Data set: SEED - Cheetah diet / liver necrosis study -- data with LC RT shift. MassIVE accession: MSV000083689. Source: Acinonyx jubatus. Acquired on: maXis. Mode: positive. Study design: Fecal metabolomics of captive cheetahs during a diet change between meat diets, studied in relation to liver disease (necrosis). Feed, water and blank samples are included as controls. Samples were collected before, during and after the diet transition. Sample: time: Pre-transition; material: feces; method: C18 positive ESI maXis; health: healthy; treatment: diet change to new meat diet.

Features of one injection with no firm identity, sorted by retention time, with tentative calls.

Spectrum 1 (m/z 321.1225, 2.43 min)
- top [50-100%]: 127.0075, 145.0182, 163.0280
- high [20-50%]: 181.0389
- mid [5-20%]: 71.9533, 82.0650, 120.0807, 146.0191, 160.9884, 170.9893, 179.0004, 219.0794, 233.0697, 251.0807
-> By mass alone: 120.0807 C8H10N+, 82.0650 C5H8N+.

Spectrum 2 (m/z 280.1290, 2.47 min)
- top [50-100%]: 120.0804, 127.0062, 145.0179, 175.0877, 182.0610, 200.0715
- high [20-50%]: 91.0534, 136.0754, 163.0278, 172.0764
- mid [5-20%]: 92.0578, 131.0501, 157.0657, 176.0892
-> Likely asparaginyl-phenylalanine, NC(=O)CC(N)C(=O)NC(Cc1ccccc1)C(=O)O or a close isomer (C13H17N3O4, [M+H]+).
Possible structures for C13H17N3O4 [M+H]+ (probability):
asparaginyl-phenylalanine, NC(=O)CC(N)C(=O)NC(Cc1ccccc1)C(=O)O, p=0.76
something else, p=0.24
Peaks:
91.0534 C7H7+
120.0804 C8H10N+
131.0501 C9H7O+
136.0754 C8H10NO+
157.0657 C11H9O+
163.0278 C8H5NO3+•
172.0764 C11H10NO+
175.0877 C10H11N2O+
182.0610 C12H8NO+ (CH10N2O3 lost)
200.0715 C12H10NO2+ (CH8N2O2 lost)

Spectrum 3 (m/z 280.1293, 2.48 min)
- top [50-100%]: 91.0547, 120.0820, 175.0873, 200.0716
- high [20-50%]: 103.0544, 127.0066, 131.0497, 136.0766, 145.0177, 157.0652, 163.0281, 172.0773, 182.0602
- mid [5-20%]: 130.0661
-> Likely asparaginyl-phenylalanine, NC(=O)CC(N)C(=O)NC(Cc1ccccc1)C(=O)O or a close isomer (C13H17N3O4, [M+H]+).
Possible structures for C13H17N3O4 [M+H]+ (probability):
asparaginyl-phenylalanine, NC(=O)CC(N)C(=O)NC(Cc1ccccc1)C(=O)O, p=0.77
something else, p=0.23
Peaks:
91.0547 C7H7+
103.0544 C8H7+
120.0820 C8H10N+
130.0661 C9H8N+
131.0497 C9H7O+
136.0766 C8H10NO+
157.0652 C11H9O+
172.0773 C11H10NO+
175.0873 C10H11N2O+
182.0602 C12H8NO+ (CH10N2O3 lost)
200.0716 C12H10NO2+ (CH8N2O2 lost)

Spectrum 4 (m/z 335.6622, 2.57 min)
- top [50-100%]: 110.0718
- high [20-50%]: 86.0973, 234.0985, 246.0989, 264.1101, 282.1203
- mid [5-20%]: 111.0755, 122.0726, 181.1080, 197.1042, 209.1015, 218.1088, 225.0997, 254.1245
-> By mass alone: 86.0973 C5H12N+.

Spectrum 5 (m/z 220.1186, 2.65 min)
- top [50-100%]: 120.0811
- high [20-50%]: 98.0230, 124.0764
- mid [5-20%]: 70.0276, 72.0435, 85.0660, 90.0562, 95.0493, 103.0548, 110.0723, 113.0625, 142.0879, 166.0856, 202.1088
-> Likely pantothenic acid, CC(C)(CO)C(O)C(=O)NCCC(=O)O (C9H17NO5, [M+H]+).
Possible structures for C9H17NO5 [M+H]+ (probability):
pantothenic acid, CC(C)(CO)C(O)C(=O)NCCC(=O)O, p=0.88
something else, p=0.12
Peaks:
85.0660 C5H9O+
90.0562 C3H8NO2+
95.0493 C6H7O+
98.0230 C4H4NO2+
103.0548 C8H7+
120.0811 C8H10N+
124.0764 C7H10NO+ (C2H8O4 lost)
202.1088 C9H16NO4+ (H2O lost)

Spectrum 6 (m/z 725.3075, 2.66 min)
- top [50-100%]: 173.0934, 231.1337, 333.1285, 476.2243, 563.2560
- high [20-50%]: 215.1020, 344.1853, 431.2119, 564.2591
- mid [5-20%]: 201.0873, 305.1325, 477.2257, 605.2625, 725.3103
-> Tentative composition C29H49N4O17+.
Peaks:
173.0934 C7H13N2O3+
201.0873 C8H13N2O4+
215.1020 C9H15N2O4+
231.1337 C10H19N2O4+
431.2119 C17H35O12+
476.2243 C20H34N3O10+
725.3103 C29H49N4O17+ precursor

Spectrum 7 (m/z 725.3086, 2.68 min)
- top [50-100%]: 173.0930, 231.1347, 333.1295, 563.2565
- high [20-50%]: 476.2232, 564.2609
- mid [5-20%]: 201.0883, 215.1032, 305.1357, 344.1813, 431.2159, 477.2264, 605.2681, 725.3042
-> Tentative composition C29H49N4O17+.
Peaks:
173.0930 C7H13N2O3+
201.0883 C8H13N2O4+
215.1032 C9H15N2O4+
231.1347 C10H19N2O4+
305.1357 C12H21N2O7+
344.1813 C15H26N3O6+
725.3042 C29H49N4O17+ precursor

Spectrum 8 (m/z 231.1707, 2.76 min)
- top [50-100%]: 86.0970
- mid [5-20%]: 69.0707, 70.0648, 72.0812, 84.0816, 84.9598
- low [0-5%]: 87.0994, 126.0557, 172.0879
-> [M+H]+ of C11H22N2O3; a weak lead is H-Ile-Val-OH, CCC(C)C(N)C(=O)NC(C(=O)O)C(C)C or something close to it. Likely class: Carboxylic acids and derivatives.
Possible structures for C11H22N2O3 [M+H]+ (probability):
H-Ile-Val-OH, CCC(C)C(N)C(=O)NC(C(=O)O)C(C)C, p=0.40
Leucylvaline, CC(C)CC(N)C(=O)NC(C(=O)O)C(C)C, p=0.06
something else, p=0.54
Peaks:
69.0707 C5H9+
70.0648 C4H8N+
72.0812 C4H10N+
84.0816 C5H10N+
86.0970 C5H12N+

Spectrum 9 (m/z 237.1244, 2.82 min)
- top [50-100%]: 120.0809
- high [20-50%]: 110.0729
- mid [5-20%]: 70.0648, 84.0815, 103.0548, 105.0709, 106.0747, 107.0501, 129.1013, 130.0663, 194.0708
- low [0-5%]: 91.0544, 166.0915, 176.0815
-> Ion C12H17N2O3+, likely [M+H]+ of C12H16N2O3; structure open. Likely class: Carboxylic acids and derivatives.
Possible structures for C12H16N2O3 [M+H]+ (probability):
beta-Ala-Phe, NCCC(=O)NC(Cc1ccccc1)C(=O)O, p=0.07
Ala-phe, CC(N)C(=O)NC(Cc1ccccc1)C(=O)O, p=0.06
something else, p=0.87
Peaks:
70.0648 C4H8N+
84.0815 C5H10N+
91.0544 C7H7+
103.0548 C8H7+
105.0709 C8H9+
107.0501 C7H7O+
120.0809 C8H10N+
130.0663 C9H8N+

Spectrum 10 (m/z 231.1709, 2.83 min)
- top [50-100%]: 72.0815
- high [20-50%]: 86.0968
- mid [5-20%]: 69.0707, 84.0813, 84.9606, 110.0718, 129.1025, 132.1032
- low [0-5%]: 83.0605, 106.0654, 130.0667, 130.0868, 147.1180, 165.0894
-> [M+H]+ of C11H22N2O3; a weak lead is ValylIsoleucine, CCC(C)C(NC(=O)C(N)C(C)C)C(=O)O or something close to it. A better scan would help confirm this.
Peaks:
69.0707 C5H9+
72.0815 C4H10N+
83.0605 C4H7N2+
84.0813 C5H10N+
86.0968 C5H12N+
106.0654 C7H8N+
129.1025 C6H13N2O+
132.1032 C6H14NO2+ (C5H9NO lost)

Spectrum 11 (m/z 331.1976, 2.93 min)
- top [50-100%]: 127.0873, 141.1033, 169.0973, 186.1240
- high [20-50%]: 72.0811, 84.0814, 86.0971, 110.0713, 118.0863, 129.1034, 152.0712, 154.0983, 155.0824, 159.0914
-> [M+H]+ of C14H26N4O5; a weak lead is Asn-Val-Val, CC(C)C(NC(=O)C(NC(=O)C(N)CC(N)=O)C(C)C)C(=O)O or something close to it.
Possible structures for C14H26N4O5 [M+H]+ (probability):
Asn-Val-Val, CC(C)C(NC(=O)C(NC(=O)C(N)CC(N)=O)C(C)C)C(=O)O, p=0.59
something else, p=0.41
Peaks:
72.0811 C4H10N+
84.0814 C5H10N+
86.0971 C5H12N+
110.0713 C5H8N3+
118.0863 C5H12NO2+
127.0873 C6H11N2O+
129.1034 C6H13N2O+
141.1033 C7H13N2O+
152.0712 C8H10NO2+
154.0983 C7H12N3O+
155.0824 C7H11N2O2+
159.0914 C10H11N2+
169.0973 C8H13N2O2+
186.1240 C8H16N3O2+

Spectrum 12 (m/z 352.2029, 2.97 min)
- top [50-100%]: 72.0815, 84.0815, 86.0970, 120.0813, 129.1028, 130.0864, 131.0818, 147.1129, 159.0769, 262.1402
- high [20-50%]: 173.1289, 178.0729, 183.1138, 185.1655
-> By mass alone: 159.0769 C6H11N2O3+, 147.1129 C6H15N2O2+, 131.0818 C5H11N2O2+, 120.0813 C8H10N+, 86.0970 C5H12N+, 84.0815 C5H10N+, 72.0815 C4H10N+.

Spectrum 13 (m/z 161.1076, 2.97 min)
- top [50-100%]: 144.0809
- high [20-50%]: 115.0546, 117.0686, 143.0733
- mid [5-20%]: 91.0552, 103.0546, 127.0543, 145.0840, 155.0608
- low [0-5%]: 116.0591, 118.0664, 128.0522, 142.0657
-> Likely Tryptamine, NCCc1c[nH]c2ccccc12 (C10H12N2, [M+H]+).
Possible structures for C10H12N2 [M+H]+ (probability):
Tryptamine, NCCc1c[nH]c2ccccc12, p=0.83
something else, p=0.17
Peaks:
91.0552 C7H7+ (C3H6N2 lost)
103.0546 C8H7+ (C2H6N2 lost)
115.0546 C9H7+ (CH6N2 lost)
143.0733 C10H9N+•
144.0809 C10H10N+ (NH3 lost)

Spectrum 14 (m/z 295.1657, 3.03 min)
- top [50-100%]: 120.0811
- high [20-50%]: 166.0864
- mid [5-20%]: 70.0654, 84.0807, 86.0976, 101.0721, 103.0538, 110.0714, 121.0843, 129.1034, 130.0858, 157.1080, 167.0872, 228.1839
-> [M+H]+ of C15H22N2O4; a weak lead is H-Leu-Tyr-OH, CC(C)CC(N)C(=O)NC(Cc1ccc(O)cc1)C(=O)O or something close to it. Likely class: Carboxylic acids and derivatives.
Possible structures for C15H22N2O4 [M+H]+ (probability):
H-Leu-Tyr-OH, CC(C)CC(N)C(=O)NC(Cc1ccc(O)cc1)C(=O)O, p=0.08
2-(6-aminohexanoylamino)-3-(4-hydroxyphenyl)propanoic acid, NCCCCCC(=O)NC(Cc1ccc(O)cc1)C(=O)O, p=0.03
something else, p=0.89
Peaks:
70.0654 C4H8N+
84.0807 C5H10N+
86.0976 C5H12N+
101.0721 C4H9N2O+
103.0538 C8H7+
120.0811 C8H10N+
129.1034 C6H13N2O+
130.0858 C6H12NO2+
166.0864 C9H12NO2+

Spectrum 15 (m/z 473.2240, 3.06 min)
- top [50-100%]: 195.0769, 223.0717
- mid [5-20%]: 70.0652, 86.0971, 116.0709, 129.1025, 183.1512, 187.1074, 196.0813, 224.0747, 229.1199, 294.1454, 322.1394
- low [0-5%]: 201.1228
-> By mass alone: 116.0709 C5H10NO2+, 86.0971 C5H12N+, 70.0652 C4H8N+.

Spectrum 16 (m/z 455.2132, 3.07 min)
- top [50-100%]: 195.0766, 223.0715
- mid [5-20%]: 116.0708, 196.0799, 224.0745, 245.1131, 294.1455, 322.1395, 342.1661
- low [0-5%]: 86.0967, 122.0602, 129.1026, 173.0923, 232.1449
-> Tentative composition C20H31N4O8+. This spectrum alone may not be enough to confirm it.
Peaks:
116.0708 C5H10NO2+
195.0766 C9H11N2O3+
223.0715 C10H11N2O4+
245.1131 C10H17N2O5+
294.1455 C14H20N3O4+
322.1395 C15H20N3O5+
342.1661 C15H24N3O6+

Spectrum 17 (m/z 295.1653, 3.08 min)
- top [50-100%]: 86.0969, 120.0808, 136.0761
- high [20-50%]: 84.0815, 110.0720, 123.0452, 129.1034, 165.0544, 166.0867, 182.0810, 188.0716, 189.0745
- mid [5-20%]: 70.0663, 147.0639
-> Likely H-Tyr-Leu-OH, CC(C)CC(NC(=O)C(N)Cc1ccc(O)cc1)C(=O)O or a close isomer (C15H22N2O4, [M+H]+). Likely class: Carboxylic acids and derivatives. A better scan would help confirm this.
Peaks:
70.0663 C4H8N+
84.0815 C5H10N+
86.0969 C5H12N+
120.0808 C8H10N+
123.0452 C7H7O2+
129.1034 C6H13N2O+
136.0761 C8H10NO+
165.0544 C9H9O3+
166.0867 C9H12NO2+
182.0810 C9H12NO3+

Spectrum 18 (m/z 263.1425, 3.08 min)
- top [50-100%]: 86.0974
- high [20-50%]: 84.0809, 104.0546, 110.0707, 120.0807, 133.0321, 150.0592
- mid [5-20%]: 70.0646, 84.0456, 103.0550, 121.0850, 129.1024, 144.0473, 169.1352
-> [M+H]+ of C11H22N2O3S; a weak lead is Leu-met, CSCCC(NC(=O)C(N)CC(C)C)C(=O)O or something close to it. Likely class: Carboxylic acids and derivatives.
Possible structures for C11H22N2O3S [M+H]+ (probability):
Leu-met, CSCCC(NC(=O)C(N)CC(C)C)C(=O)O, p=0.17
H-Ile-Met-OH, CCC(C)C(N)C(=O)NC(CCSC)C(=O)O, p=0.10
something else, p=0.73
Peaks:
70.0646 C4H8N+
84.0456 C4H6NO+
84.0809 C5H10N+
86.0974 C5H12N+
103.0550 C8H7+
120.0807 C8H10N+
129.1024 C6H13N2O+
133.0321 C5H9O2S+
144.0473 C6H10NOS+
150.0592 C5H12NO2S+
169.1352 C9H17N2O+ (C2H6O2S lost)

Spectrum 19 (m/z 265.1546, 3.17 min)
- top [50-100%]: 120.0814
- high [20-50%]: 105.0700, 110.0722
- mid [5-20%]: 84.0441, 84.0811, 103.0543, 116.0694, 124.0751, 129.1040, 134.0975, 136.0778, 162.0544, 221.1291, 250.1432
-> Ion C14H21N2O3+, likely [M+H]+ of C14H20N2O3; structure open. Likely class: Carboxylic acids and derivatives.
Peaks:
84.0441 C4H6NO+
84.0811 C5H10N+
103.0543 C8H7+
105.0700 C8H9+
120.0814 C8H10N+
124.0751 C7H10NO+
134.0975 C9H12N+
162.0544 C9H8NO2+
221.1291 C12H17N2O2+ (C2H4O lost)

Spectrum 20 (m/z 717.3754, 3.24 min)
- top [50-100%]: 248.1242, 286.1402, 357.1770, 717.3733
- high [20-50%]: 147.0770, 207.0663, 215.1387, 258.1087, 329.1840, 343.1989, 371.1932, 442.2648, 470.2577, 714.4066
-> No annotation.

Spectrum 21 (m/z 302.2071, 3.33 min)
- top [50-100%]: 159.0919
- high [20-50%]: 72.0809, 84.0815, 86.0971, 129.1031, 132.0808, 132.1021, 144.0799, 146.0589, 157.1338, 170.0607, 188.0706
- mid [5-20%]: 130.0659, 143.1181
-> Ion C14H28N3O4+, likely [M+H]+ of C14H27N3O4; structure open.
Peaks:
72.0809 C4H10N+
84.0815 C5H10N+
86.0971 C5H12N+
129.1031 C6H13N2O+
130.0659 C9H8N+
132.0808 C9H10N+
132.1021 C6H14NO2+
143.1181 C7H15N2O+
157.1338 C8H17N2O+
159.0919 C10H11N2+

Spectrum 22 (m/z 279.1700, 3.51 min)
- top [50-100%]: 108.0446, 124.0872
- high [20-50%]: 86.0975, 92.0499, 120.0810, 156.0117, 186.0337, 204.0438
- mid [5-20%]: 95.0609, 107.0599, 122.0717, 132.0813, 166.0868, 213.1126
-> Tentative composition C15H23N2O3+.

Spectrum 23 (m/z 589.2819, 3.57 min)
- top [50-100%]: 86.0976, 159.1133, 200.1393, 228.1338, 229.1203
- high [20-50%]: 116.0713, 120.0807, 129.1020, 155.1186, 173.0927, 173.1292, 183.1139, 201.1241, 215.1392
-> Ion C24H41N6O11+, likely [M+H]+ of C24H40N6O11; structure open. Likely class: Carboxylic acids and derivatives. A better scan would help confirm this.
Possible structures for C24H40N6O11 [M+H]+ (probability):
CCC(C)C(NC(=O)C(N)CC(N)=O)C(=O)NC(CC(=O)O)C(=O)NC(CC(=O)O)C(=O)NC(CC(C)C)C(=O)O (in silico), p=0.06
CC(C)CC(NC(=O)C(CC(=O)O)NC(=O)C(CC(=O)O)NC(=O)C(CC(C)C)NC(=O)C(N)CC(N)=O)C(=O)O (in silico), p=0.04
something else, p=0.90
Peaks:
86.0976 C5H12N+
116.0713 C5H10NO2+
120.0807 C8H10N+
129.1020 C6H13N2O+
155.1186 C8H15N2O+
159.1133 C7H15N2O2+
173.0927 C7H13N2O3+
173.1292 C8H17N2O2+
183.1139 C9H15N2O2+
200.1393 C9H18N3O2+
201.1241 C9H17N2O3+
215.1392 C10H19N2O3+

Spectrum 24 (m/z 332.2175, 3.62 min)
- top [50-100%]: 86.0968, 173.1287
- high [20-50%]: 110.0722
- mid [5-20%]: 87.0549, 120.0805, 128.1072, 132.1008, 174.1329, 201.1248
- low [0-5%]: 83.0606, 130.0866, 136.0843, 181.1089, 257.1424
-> [M+H]+ of C15H29N3O5; a weak lead is Ser-Ile-Leu, CCC(C)C(NC(=O)C(N)CO)C(=O)NC(CC(C)C)C(=O)O or something close to it.
Possible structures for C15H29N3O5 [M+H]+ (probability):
Ser-Ile-Ile, CCC(C)C(NC(=O)C(NC(=O)C(N)CO)C(C)CC)C(=O)O, p=0.16
Ser-Ile-Leu, CCC(C)C(NC(=O)C(N)CO)C(=O)NC(CC(C)C)C(=O)O, p=0.10
Ser-Leu-Leu, CC(C)CC(NC(=O)C(CC(C)C)NC(=O)C(N)CO)C(=O)O, p=0.04
Ser-Leu-Ile, CCC(C)C(NC(=O)C(CC(C)C)NC(=O)C(N)CO)C(=O)O, p=0.04
something else, p=0.66
Peaks:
86.0968 C5H12N+
87.0549 C3H7N2O+
110.0722 C5H8N3+
120.0805 C8H10N+
128.1072 C7H14NO+
173.1287 C8H17N2O2+
201.1248 C9H17N2O3+

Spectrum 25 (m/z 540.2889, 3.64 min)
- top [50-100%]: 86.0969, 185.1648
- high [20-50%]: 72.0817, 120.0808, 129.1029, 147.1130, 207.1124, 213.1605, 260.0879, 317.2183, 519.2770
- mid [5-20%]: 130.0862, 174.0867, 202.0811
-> By mass alone: 147.1130 C6H15N2O2+, 120.0808 C8H10N+, 86.0969 C5H12N+, 72.0817 C4H10N+.

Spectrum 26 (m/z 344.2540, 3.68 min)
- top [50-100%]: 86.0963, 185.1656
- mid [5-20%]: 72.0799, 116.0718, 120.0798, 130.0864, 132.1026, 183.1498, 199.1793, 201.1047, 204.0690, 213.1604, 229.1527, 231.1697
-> Tentative composition C17H34N3O4+.
Possible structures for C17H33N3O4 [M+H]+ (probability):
Leu-Val-Ile, CCC(C)C(NC(=O)C(NC(=O)C(N)CC(C)C)C(C)C)C(=O)O, p=0.05
Leu-Ile-Val, CCC(C)C(NC(=O)C(N)CC(C)C)C(=O)NC(C(=O)O)C(C)C, p=0.04
Ile-Ile-Val, CCC(C)C(N)C(=O)NC(C(=O)NC(C(=O)O)C(C)C)C(C)CC, p=0.04
Leu-Val-Leu, CC(C)CC(N)C(=O)NC(C(=O)NC(CC(C)C)C(=O)O)C(C)C, p=0.03
something else, p=0.84
Peaks:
86.0963 C5H12N+
116.0718 C5H10NO2+
130.0864 C6H12NO2+
132.1026 C6H14NO2+
183.1498 C10H19N2O+
185.1656 C10H21N2O+
213.1604 C11H21N2O2+
231.1697 C11H23N2O3+

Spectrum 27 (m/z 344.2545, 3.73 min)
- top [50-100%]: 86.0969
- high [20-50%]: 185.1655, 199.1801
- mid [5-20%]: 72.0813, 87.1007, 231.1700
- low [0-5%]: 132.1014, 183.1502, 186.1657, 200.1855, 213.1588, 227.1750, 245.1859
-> [M+H]+ of C17H33N3O4; a weak lead is Val-Leu-Ile, CCC(C)C(NC(=O)C(CC(C)C)NC(=O)C(N)C(C)C)C(=O)O or something close to it. Likely class: Polypeptides.
Peaks:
72.0813 C4H10N+
86.0969 C5H12N+
132.1014 C6H14NO2+
185.1655 C10H21N2O+
199.1801 C11H23N2O+
231.1700 C11H23N2O3+

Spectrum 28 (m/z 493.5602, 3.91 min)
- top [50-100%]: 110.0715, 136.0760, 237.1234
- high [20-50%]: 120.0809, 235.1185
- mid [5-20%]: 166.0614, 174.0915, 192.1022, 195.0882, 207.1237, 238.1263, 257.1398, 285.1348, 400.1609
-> By mass alone: 120.0809 C8H10N+.

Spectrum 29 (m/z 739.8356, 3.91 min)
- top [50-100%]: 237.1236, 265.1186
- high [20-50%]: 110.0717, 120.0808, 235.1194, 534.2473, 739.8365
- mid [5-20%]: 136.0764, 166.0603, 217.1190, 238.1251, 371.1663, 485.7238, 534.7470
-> By mass alone: 120.0808 C8H10N+.
